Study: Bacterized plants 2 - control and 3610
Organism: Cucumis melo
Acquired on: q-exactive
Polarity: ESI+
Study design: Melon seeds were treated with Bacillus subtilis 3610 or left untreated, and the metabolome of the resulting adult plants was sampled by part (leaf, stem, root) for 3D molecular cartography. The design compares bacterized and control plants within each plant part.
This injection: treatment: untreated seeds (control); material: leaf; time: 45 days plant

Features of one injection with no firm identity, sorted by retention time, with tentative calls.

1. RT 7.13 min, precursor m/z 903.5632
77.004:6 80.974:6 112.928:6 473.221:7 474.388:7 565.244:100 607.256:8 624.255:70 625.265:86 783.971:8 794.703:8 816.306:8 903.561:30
Best ion formula, uncertain: C55H75N4O7+. This ion alone may not settle the call.
Peaks: m/z 473.221 C32H29N2O2+; m/z 474.388 C25H52N3O5+; m/z 565.244 C33H33N4O5+; m/z 607.256 C35H35N4O6+; m/z 625.265 C35H37N4O7+; m/z 903.561 C55H75N4O7+ (precursor)

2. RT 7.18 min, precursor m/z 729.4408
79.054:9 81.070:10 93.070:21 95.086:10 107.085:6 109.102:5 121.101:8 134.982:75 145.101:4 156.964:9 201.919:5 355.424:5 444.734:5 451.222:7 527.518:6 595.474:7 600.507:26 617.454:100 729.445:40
Low-mass fragments fit 121.101 C9H13+, 107.085 C8H11+, 95.086 C7H11+, 93.070 C7H9+, 81.070 C6H9+, 79.054 C6H7+. No confident formula. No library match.

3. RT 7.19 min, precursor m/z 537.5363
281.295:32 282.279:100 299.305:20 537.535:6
Likely N-[2-(hexadecanoylamino)ethyl]hexadecanamide, CCCCCCCCCCCCCCCC(=O)NCCNC(=O)CCCCCCCCCCCCCCC or a close isomer (C34H68N2O2, [M+H]+). Likely class: Fatty Acyls.
Structure candidates for C34H68N2O2 [M+H]+, most likely first: N-[2-(hexadecanoylamino)ethyl]hexadecanamide, CCCCCCCCCCCCCCCC(=O)NCCNC(=O)CCCCCCCCCCCCCCC 0.73; 2-hexyl-N-[2-(2-hexyldecanoylamino)ethyl]decanamide, CCCCCCCCC(CCCCCC)C(=O)NCCNC(=O)C(CCCCCC)CCCCCCCC 0.04; other 0.23
Peaks: m/z 281.295 C18H37N2+; m/z 282.279 C18H36NO+; m/z 299.305 C18H39N2O+; m/z 537.535 C34H69N2O2+ (precursor)

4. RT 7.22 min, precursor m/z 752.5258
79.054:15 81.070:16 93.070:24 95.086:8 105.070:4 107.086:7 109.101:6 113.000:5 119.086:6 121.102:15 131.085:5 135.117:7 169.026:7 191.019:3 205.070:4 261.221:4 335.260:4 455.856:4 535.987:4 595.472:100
[M+NH4]+ of C42H71O8P; a weak lead is CCC=CCC=CCC=CCC=CCCCCC(=O)OC(COC(=O)CCCCCCCC=CCC=CCCCCCC)COP(=O)(O)OCC or something close to it.
Peaks: m/z 79.054 C6H7+; m/z 81.070 C6H9+; m/z 93.070 C7H9+; m/z 95.086 C7H11+; m/z 107.086 C8H11+; m/z 109.101 C8H13+; m/z 113.000 CH6O4P+; m/z 119.086 C9H11+; m/z 121.102 C9H13+; m/z 131.085 C10H11+; m/z 135.117 C10H15+; m/z 169.026 C4H10O5P+; m/z 261.221 C18H29O+

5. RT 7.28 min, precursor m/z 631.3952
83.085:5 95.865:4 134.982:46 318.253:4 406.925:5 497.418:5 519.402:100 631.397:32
Best ion formula, uncertain: C31H61NaO9P+.
Peaks: m/z 83.085 C6H11+; m/z 134.982 CH5NaO4P+; m/z 519.402 C30H56NaO5+ (loss of CH5O4P); m/z 631.397 C31H61NaO9P+ (precursor)

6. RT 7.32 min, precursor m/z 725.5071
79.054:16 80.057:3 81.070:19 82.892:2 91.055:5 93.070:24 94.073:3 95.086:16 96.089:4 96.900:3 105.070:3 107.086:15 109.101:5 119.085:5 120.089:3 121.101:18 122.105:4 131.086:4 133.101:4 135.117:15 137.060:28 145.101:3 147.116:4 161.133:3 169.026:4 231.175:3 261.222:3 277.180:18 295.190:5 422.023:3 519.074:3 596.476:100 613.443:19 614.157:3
Low-mass fragments fit 135.117 C10H15+, 121.101 C9H13+, 109.101 C8H13+, 107.086 C8H11+, 95.086 C7H11+, 93.070 C7H9+, 81.070 C6H9+, 79.054 C6H7+. Tentative formulas, best first: C38H69N4O9+ (score 0.10, explains 95%); C36H74N2O10P+ (score 0.10, explains 95%). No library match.

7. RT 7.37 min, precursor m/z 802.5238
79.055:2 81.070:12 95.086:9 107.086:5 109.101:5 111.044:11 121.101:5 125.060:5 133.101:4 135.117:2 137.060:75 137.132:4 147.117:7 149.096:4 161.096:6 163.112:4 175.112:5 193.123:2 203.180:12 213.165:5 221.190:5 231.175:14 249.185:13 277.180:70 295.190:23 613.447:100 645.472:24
Low-mass fragments fit 147.117 C11H15+, 111.044 C6H7O2+, 109.101 C8H13+, 95.086 C7H11+, 81.070 C6H9+. No confident formula. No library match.

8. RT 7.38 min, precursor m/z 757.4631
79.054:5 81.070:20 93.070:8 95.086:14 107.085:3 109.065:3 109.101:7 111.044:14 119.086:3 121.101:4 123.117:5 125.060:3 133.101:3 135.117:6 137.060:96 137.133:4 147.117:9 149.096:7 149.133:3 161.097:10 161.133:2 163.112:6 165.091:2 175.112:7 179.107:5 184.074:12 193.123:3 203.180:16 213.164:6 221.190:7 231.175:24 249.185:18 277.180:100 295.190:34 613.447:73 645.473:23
Low-mass fragments fit 163.112 C11H15O+, 149.096 C10H13O+, 147.117 C11H15+, 135.117 C10H15+, 123.117 C9H15+, 111.044 C6H7O2+, 109.101 C8H13+, 95.086 C7H11+, 93.070 C7H9+, 81.070 C6H9+, 79.054 C6H7+. Tentative formulas, best first: C42H65N2O10+ (score 0.12, explains 100%). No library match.

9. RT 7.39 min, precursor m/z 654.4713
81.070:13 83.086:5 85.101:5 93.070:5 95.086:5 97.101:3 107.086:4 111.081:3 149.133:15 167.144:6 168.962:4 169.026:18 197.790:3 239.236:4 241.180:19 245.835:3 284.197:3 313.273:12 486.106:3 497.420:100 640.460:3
Low-mass fragments fit 167.144 C11H19O+, 149.133 C11H17+, 85.101 C6H13+, 83.086 C6H11+, 81.070 C6H9+. Tentative formulas, best first: C33H69NO9P+ (score 0.36, explains 88%). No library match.

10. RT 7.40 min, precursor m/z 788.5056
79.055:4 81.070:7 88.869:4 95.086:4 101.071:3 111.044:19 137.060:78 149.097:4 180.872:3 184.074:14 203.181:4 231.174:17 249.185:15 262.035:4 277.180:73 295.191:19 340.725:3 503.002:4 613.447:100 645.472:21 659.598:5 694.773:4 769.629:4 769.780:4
Low-mass fragments fit 111.044 C6H7O2+, 81.070 C6H9+. No confident formula. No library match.

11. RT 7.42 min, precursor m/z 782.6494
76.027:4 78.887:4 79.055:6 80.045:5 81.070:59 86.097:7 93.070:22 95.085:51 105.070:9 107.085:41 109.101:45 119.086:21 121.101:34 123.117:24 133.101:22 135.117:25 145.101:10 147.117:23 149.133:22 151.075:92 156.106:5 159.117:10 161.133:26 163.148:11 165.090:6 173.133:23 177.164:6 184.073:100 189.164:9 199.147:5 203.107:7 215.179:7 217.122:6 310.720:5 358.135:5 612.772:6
Low-mass fragments fit 173.133 C13H17+, 163.148 C12H19+, 161.133 C12H17+, 159.117 C12H15+, 149.133 C11H17+, 147.117 C11H15+, 145.101 C11H13+, 135.117 C10H15+, 133.101 C10H13+, 123.117 C9H15+, 121.101 C9H13+, 119.086 C9H11+, 109.101 C8H13+, 107.085 C8H11+, 105.070 C8H9+, 95.085 C7H11+, 93.070 C7H9+, 86.097 C5H12N+, 81.070 C6H9+, 79.055 C6H7+. No confident formula. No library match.

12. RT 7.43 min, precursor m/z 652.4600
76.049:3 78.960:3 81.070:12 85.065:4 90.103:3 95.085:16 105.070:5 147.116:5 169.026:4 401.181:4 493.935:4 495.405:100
Low-mass fragments fit 147.116 C11H15+, 105.070 C8H9+, 95.085 C7H11+, 81.070 C6H9+. No confident formula. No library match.

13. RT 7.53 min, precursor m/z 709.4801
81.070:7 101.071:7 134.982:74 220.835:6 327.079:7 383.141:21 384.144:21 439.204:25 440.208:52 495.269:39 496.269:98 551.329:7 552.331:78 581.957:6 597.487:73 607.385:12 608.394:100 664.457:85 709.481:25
Ion C38H71NaO8P+, likely [M+Na]+ of C38H71O8P; structure open. Some main peaks are unassigned, so the spectrum may be mixed.

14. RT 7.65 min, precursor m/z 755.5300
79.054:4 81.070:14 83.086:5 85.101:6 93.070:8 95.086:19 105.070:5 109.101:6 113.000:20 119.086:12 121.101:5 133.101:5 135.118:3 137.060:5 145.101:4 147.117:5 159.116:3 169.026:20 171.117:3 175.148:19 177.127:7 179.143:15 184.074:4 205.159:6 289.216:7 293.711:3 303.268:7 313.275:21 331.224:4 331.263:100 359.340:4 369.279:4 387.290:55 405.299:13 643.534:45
Low-mass fragments fit 147.117 C11H15+, 133.101 C10H13+, 121.101 C9H13+, 119.086 C9H11+, 109.101 C8H13+, 95.086 C7H11+, 93.070 C7H9+, 85.101 C6H13+, 81.070 C6H9+. No confident formula. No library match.

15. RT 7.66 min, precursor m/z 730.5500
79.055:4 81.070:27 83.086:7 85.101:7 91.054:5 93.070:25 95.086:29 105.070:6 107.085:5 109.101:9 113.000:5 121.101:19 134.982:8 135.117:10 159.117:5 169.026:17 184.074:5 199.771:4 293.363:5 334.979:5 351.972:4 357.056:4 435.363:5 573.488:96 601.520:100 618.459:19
Low-mass fragments fit 135.117 C10H15+, 121.101 C9H13+, 109.101 C8H13+, 107.085 C8H11+, 105.070 C8H9+, 95.086 C7H11+, 93.070 C7H9+, 91.054 C7H7+, 85.101 C6H13+, 83.086 C6H11+, 81.070 C6H9+. No confident formula. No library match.

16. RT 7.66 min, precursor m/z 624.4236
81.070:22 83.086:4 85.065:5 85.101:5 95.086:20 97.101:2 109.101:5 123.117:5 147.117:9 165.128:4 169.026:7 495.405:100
Best ion formula, uncertain: C31H63NO9P+.
Peaks: m/z 81.070 C6H9+; m/z 83.086 C6H11+; m/z 85.065 C5H9O+; m/z 85.101 C6H13+; m/z 95.086 C7H11+; m/z 109.101 C8H13+; m/z 123.117 C9H15+; m/z 147.117 C11H15+; m/z 169.026 C4H10O5P+; m/z 495.405 C30H55O5+ (loss of CH8NO4P)
